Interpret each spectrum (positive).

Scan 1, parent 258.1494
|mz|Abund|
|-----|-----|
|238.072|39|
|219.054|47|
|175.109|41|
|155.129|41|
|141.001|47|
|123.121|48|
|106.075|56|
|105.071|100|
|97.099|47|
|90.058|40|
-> Ion formula C16H20NO2+; adduct and structure open. A better scan would help confirm this. Much of the strong signal is not assigned to this ion. Eluted at 6.0 min.

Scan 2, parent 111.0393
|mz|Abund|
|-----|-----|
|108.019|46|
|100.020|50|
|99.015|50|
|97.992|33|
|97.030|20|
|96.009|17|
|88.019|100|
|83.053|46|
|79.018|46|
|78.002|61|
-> Formula: undetermined. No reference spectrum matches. Eluted at 6.0 min.

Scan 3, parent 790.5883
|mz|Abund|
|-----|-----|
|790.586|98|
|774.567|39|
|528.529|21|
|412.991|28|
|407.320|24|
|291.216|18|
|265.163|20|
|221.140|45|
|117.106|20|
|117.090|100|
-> Best ion formula, uncertain: C39H84NO14+. The call may need more than this one scan. Eluted at 6.1 min.

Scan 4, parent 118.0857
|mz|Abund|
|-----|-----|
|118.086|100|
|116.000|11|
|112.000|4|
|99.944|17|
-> Best ion formula, uncertain: C5H12NO2+. A better scan would help confirm this. Eluted at 6.1 min.

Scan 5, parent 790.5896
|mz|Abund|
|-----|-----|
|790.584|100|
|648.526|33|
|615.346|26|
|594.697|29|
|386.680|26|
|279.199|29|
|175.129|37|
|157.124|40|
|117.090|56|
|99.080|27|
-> Best ion formula, uncertain: C39H84NO14+. The call may need more than this one scan. Eluted at 6.1 min.

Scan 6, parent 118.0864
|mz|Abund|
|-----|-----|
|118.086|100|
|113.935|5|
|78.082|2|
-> Best ion formula, uncertain: C5H12NO2+. A better scan would help confirm this. Eluted at 6.2 min.

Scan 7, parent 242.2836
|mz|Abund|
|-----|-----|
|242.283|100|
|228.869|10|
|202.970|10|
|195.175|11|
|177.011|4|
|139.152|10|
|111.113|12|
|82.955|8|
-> Best ion formula, uncertain: C16H36N+. Eluted at 6.2 min.

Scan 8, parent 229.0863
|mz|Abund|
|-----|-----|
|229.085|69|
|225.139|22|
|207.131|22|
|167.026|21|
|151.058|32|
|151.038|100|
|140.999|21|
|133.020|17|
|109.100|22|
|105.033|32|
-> Likely formula C14H12O3 ([M+H]+, ion C14H13O3+). Eluted at 6.2 min.

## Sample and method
Organism listed for the study: Homo sapiens
MS platform: maXis
This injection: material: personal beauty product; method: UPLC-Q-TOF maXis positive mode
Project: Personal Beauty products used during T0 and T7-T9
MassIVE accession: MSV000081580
